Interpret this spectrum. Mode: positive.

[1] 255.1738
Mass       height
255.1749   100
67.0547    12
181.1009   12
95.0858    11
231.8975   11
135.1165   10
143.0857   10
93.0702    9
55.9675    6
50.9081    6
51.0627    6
Best ion formula, uncertain: C18H23O+. Estimated probability 0.64. Retention time: 4.7 min.
Peak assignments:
  255.1749 precursor
  181.1009 C14H13+ (loss of C4H10O)
  143.0857 C11H11+
  135.1165 C10H15+
  95.0858 C7H11+
  93.0702 C7H9+
  67.0547 C5H7+

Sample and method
Source: Mus musculus
Instrument: Q Exactive
Preparation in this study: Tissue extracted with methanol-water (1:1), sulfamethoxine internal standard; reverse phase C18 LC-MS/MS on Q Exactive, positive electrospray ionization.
Sample metadata: extract: methanol-water (1:1); sex: female; material: kidney; method: C18 reverse phase, positive ESI, Q Exactive
Dataset: ABX 3D Mouse Plates 17-21
Tags: Antibiotics, mouse models
